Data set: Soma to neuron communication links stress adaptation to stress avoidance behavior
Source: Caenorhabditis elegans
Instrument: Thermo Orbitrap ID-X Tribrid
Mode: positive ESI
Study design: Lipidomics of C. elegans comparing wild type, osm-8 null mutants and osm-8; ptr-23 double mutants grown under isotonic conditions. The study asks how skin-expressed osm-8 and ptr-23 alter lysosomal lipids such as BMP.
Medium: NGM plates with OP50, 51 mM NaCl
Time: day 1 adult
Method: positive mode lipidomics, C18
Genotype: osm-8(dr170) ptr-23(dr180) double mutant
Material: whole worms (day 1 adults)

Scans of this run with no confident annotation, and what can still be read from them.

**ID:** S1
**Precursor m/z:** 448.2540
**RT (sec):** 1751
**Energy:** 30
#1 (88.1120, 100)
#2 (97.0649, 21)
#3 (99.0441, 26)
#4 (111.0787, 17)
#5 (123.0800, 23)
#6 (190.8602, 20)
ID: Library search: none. No confident formula. Low-mass fragments fit 123.0800 C8H11O+, 99.0441 C5H7O2+, 97.0649 C6H9O+, 88.1120 C5H14N+. The spectrum may be mixed.

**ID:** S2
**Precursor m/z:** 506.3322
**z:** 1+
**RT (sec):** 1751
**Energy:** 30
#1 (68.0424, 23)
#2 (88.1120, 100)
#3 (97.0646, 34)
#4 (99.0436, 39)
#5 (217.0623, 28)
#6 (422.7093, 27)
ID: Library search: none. No confident formula. Low-mass fragments fit 99.0436 C5H7O2+, 97.0646 C6H9O+, 88.1120 C5H14N+. The spectrum may be mixed.

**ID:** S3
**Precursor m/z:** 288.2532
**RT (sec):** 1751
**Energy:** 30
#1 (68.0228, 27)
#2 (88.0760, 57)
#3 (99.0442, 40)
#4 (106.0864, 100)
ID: [M+H]+ of C16H33NO3; a weak lead is Lauryl diethanolamide, CCCCCCCCCCCC(=O)N(CCO)CCO or something close to it. (p = 0.64) The spectrum may be mixed.
Possible structures for C16H33NO3 [M+H]+ (probability): Lauryl diethanolamide, CCCCCCCCCCCC(=O)N(CCO)CCO, p=0.32; other, p=0.68
Peak assignments: m/z 88.0760 C4H10NO+; m/z 99.0442 C5H7O2+; m/z 106.0864 C4H12NO2+

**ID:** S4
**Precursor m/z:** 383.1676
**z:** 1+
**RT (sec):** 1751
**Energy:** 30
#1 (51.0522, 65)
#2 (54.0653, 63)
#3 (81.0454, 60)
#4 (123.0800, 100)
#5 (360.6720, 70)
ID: Ion formula probably C17H28NaO8+. This ion alone may not settle the call. The spectrum may be mixed.

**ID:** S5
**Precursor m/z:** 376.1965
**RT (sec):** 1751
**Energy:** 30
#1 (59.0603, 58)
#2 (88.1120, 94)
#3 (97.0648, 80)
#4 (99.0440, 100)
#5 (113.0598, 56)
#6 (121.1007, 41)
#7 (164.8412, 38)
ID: Ion formula probably C17H30NO8+. (p = 0.85) The spectrum may be mixed.
Peak assignments: m/z 97.0648 C6H9O+; m/z 99.0440 C5H7O2+; m/z 113.0598 C6H9O2+; m/z 121.1007 C9H13+

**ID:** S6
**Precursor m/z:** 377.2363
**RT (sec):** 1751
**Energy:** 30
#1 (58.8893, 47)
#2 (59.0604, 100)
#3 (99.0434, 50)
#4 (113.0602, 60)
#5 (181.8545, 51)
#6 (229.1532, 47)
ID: Ion formula probably C18H34NO7+. What was isolated is the M+1 isotope of that ion. The spectrum may be mixed.

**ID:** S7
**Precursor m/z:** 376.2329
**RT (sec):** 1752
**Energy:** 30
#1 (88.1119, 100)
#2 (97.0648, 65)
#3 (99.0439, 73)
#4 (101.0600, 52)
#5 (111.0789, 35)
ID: Ion formula probably C18H34NO7+. A better scan would help confirm this. (p = 0.72).
Peak assignments: m/z 88.1119 C5H14N+; m/z 97.0648 C6H9O+; m/z 99.0439 C5H7O2+; m/z 101.0600 C5H9O2+

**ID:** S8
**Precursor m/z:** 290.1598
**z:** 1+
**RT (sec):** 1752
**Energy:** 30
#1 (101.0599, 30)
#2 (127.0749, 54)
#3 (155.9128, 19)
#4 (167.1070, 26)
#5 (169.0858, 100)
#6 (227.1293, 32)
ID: C13H24NO6+; most likely C13H20O6 as [M+NH4]+. No structure assigned. (p = 0.85).
Peak assignments: m/z 101.0599 C5H9O2+; m/z 127.0749 C7H11O2+; m/z 167.1070 C10H15O2+; m/z 169.0858 C9H13O3+

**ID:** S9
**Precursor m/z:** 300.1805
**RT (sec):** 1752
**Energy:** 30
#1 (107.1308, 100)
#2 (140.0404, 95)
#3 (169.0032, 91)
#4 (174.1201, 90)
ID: Ion formula probably C15H26NO5+. A better scan would help confirm this. Much of the strong signal is not assigned to this ion.

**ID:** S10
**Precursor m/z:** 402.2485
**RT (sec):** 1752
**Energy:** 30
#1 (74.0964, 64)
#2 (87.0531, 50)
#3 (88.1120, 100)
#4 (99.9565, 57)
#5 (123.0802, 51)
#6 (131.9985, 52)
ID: Ion formula probably C20H36NO7+. A better scan would help confirm this. (p = 0.86) The spectrum may be mixed.
Peak assignments: m/z 74.0964 C4H12N+; m/z 88.1120 C5H14N+; m/z 123.0802 C8H11O+

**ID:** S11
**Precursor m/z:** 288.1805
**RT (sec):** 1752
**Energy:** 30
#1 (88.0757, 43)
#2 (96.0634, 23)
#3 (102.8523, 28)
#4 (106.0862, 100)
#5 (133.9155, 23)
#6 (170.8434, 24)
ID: Ion formula probably C14H26NO5+. (p = 0.65).
Peak assignments: m/z 88.0757 C4H10NO+; m/z 106.0862 C4H12NO2+

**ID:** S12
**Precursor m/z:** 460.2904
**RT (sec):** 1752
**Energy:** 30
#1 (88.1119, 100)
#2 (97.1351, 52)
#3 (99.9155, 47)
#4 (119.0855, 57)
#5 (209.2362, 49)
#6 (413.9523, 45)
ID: Ion formula probably C23H42NO8+. A better scan would help confirm this. Much of the strong signal is not assigned to this ion.

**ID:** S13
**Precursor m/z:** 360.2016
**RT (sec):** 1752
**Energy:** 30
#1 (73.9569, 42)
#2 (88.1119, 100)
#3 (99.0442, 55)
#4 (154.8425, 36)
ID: Ion formula probably C17H30NO7+. A better scan would help confirm this. (p = 0.83) The spectrum may be mixed.
Peak assignments: m/z 88.1119 C5H14N+; m/z 99.0442 C5H7O2+

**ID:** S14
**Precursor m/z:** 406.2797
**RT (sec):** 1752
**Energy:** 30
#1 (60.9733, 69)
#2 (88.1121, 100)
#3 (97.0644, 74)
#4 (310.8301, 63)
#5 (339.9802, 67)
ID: Ion formula probably C20H40NO7+. A better scan would help confirm this. Much of the strong signal is not assigned to this ion. The spectrum may be mixed.

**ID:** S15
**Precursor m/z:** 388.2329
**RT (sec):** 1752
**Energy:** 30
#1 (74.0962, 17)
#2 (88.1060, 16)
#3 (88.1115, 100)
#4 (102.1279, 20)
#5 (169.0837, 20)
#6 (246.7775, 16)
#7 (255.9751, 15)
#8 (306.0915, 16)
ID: Ion formula probably C19H34NO7+. A better scan would help confirm this. (p = 0.88) The spectrum may be mixed.
Peak assignments: m/z 74.0962 C4H12N+; m/z 88.1115 C5H14N+; m/z 102.1279 C6H16N+

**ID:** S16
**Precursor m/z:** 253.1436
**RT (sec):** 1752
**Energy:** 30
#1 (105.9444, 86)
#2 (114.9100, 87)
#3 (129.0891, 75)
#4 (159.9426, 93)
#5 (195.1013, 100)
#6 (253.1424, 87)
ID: Ion formula probably C14H21O4+. May be an in-source fragment. Much of the strong signal is not assigned to this ion. The spectrum may be mixed.

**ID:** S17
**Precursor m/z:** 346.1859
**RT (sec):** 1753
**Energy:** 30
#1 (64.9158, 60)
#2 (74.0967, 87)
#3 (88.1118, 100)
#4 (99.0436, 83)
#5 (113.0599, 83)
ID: Ion formula probably C16H28NO7+. (p = 0.72) The spectrum may be mixed.
Peak assignments: m/z 74.0967 C4H12N+; m/z 88.1118 C5H14N+; m/z 99.0436 C5H7O2+; m/z 113.0599 C6H9O2+

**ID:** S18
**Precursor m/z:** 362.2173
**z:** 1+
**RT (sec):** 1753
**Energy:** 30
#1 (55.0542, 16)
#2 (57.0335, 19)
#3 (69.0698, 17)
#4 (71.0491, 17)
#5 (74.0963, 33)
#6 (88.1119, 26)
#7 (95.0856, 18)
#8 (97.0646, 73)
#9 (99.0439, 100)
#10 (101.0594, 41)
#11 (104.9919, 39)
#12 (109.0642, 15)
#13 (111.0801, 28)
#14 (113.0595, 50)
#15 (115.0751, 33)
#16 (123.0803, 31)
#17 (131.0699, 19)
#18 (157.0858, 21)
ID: Ion formula probably C17H32NO7+. (p = 0.57).
Possible structures for C17H28O7 [M+NH4]+ (probability): Monic acid A, CC(=CC(=O)O)CC1OCC(CC2OC2C(C)C(C)O)C(O)C1O, p=0.19; other, p=0.81
Peak assignments: m/z 55.0542 C4H7+; m/z 57.0335 C3H5O+; m/z 69.0698 C5H9+; m/z 71.0491 C4H7O+; m/z 74.0963 C4H12N+; m/z 88.1119 C5H14N+; m/z 95.0856 C7H11+; m/z 97.0646 C6H9O+; m/z 99.0439 C5H7O2+; m/z 101.0594 C5H9O2+; m/z 109.0642 C7H9O+; m/z 111.0801 C7H11O+; m/z 113.0595 C6H9O2+; m/z 115.0751 C6H11O2+; m/z 123.0803 C8H11O+; m/z 131.0699 C6H11O3+; m/z 157.0858 C8H13O3+

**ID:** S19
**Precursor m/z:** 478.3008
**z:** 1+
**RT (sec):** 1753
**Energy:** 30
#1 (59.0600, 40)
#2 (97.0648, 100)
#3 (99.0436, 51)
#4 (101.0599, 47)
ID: Ion formula probably C23H44NO9+. This ion alone may not settle the call. (p = 0.59).
Peak assignments: m/z 97.0648 C6H9O+; m/z 99.0436 C5H7O2+; m/z 101.0599 C5H9O2+

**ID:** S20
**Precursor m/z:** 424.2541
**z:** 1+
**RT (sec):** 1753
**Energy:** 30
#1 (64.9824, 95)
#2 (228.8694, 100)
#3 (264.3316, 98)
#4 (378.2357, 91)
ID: Ion formula probably C19H38NO9+. This ion alone may not settle the call. Much of the strong signal is not assigned to this ion.

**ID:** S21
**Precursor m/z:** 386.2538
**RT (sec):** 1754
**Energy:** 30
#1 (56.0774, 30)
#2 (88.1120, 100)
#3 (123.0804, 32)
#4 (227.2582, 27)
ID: Ion formula probably C20H36NO6+. (p = 0.73) The spectrum may be mixed.
Peak assignments: m/z 88.1120 C5H14N+; m/z 123.0804 C8H11O+

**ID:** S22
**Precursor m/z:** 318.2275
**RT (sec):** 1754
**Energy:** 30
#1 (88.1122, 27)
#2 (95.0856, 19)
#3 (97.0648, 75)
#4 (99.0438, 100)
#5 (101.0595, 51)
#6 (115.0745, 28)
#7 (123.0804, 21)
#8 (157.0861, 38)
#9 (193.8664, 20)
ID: Ion formula probably C16H32NO5+. (p = 0.83) The spectrum may be mixed.
Peak assignments: m/z 88.1122 C5H14N+; m/z 95.0856 C7H11+; m/z 97.0648 C6H9O+; m/z 99.0438 C5H7O2+; m/z 101.0595 C5H9O2+; m/z 115.0745 C6H11O2+; m/z 123.0804 C8H11O+; m/z 157.0861 C8H13O3+

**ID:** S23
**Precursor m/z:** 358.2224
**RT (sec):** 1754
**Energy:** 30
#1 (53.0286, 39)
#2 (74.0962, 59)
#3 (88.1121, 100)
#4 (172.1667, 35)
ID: Ion formula probably C18H32NO6+. A better scan would help confirm this. (p = 0.86) The spectrum may be mixed.
Peak assignments: m/z 74.0962 C4H12N+; m/z 88.1121 C5H14N+

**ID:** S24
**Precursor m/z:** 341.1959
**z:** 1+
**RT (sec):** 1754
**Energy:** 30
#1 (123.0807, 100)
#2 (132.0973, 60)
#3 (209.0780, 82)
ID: Ion formula probably C18H29O6+. A better scan would help confirm this. The spectrum may be mixed.

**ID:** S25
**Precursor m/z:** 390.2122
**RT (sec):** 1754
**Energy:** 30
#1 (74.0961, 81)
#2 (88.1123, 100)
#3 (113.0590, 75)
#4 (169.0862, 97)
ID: Ion formula probably C18H32NO8+. (p = 0.62) The spectrum may be mixed.
Peak assignments: m/z 113.0590 C6H9O2+; m/z 169.0862 C9H13O3+
